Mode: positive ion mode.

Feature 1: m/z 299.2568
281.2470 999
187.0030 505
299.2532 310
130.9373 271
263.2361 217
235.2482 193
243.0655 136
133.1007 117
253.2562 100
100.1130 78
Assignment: Ion C18H35O3+, likely [M+H]+ of C18H34O3; structure open. This scan alone may not settle the call. Estimated probability 0.83. Elutes at 1.0 min.
Structure candidates, most likely first: 10-Oxooctadecanoic acid, CCCCCCCCC(=O)CCCCCCCCC(=O)O as [M+H]+, p=22%; 8-[3-(2-hydroxyoctyl)oxiran-2-yl]octanal, CCCCCCC(O)CC1OC1CCCCCCCC=O as [M+H]+, p=12%; 9-Oxooctadecanoic acid, CCCCCCCCCC(=O)CCCCCCCC(=O)O as [M+H]+, p=6%; 12-Oxooctadecanoic acid, CCCCCCC(=O)CCCCCCCCCCC(=O)O as [M+H]+, p=5%; 9,10-Dihydroxystearic acid, CCCCCCCCC(O)C(O)CCCCCCCC(=O)O as [M+H-H2O]+, p=5%; something else, p=50%
Fragment ions: 133.1007 C10H13+ loss of C8H22O3; 263.2361 C18H31O+ loss of 2 H2O; 281.2470 C18H33O2+ loss of H2O

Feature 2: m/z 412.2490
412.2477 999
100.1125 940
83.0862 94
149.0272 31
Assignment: Low-mass fragments fit 100.1125 C6H14N+, 83.0862 C6H11+. Formula: undetermined. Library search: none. Elutes at 0.9 min.

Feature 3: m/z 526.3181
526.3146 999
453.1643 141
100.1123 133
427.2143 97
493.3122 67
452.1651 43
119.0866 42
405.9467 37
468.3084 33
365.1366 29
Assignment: Low-mass fragments fit 119.0866 C9H11+, 100.1123 C6H14N+. Formula: undetermined. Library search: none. Elutes at 1.0 min.

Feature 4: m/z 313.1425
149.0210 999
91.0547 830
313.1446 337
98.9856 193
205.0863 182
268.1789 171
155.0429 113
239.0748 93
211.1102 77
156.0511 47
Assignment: The ion is C19H21O4+. Possibly formed in the source. Some main peaks are unassigned, so the spectrum may be mixed. Elutes at 1.0 min.

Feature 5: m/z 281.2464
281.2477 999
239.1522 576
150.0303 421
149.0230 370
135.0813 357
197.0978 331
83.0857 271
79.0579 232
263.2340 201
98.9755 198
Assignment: Low-mass fragments fit 83.0857 C6H11+. Formula: undetermined. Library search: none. Elutes at 1.0 min.

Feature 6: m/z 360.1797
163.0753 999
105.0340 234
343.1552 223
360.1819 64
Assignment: [M+NH4]+ of C20H22O5; a weak lead is Di(propylene glycol) dibenzoate, CC(COCC(C)OC(=O)c1ccccc1)OC(=O)c1ccccc1 or something close to it. Estimated probability 0.58. Elutes at 0.9 min.
Structure candidates for C20H22O5 [M+NH4]+, most likely first: Di(propylene glycol) dibenzoate, CC(COCC(C)OC(=O)c1ccccc1)OC(=O)c1ccccc1, p=40%; 3-(3-benzoyloxypropoxy)propyl benzoate, O=C(OCCCOCCCOC(=O)c1ccccc1)c1ccccc1, p=8%; 2-(2-benzoyloxypropoxy)propyl benzoate, CC(COC(=O)c1ccccc1)OCC(C)OC(=O)c1ccccc1, p=4%; 2-(1-benzoyloxypropan-2-yloxy)propyl benzoate, CC(COC(=O)c1ccccc1)OC(C)COC(=O)c1ccccc1, p=3%; something else, p=45%
Fragment ions: 105.0340 C7H5O+; 163.0753 C10H11O2+ loss of C10H15NO3; 343.1552 C20H23O5+ loss of NH3; 360.1819 C20H26NO5+ precursor

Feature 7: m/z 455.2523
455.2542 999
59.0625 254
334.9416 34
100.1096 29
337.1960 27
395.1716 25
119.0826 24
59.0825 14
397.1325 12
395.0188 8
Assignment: Tentative composition C26H35N2O5+. This ion alone may not settle the call. Elutes at 1.0 min.

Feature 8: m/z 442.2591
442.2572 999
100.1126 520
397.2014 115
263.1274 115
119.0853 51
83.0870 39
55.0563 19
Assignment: Losses from the precursor: C2H7N to 397.2014. Formula candidates: C26H36NO5+ (score 0.69, explains 72%). Assuming C26H36NO5+: assigned ions: 397.2014 C24H29O5+, 263.1274 C15H19O4+, 119.0853 C9H11+, 100.1126 C6H14N+. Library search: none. Elutes at 1.0 min.

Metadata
Organism: Homo sapiens
This injection: treatment: peak exercise; clinical group: scleroderma, low risk of PAH; material: plasma; method: reversed-phase LC-MS, positive mode, QTOF
Study: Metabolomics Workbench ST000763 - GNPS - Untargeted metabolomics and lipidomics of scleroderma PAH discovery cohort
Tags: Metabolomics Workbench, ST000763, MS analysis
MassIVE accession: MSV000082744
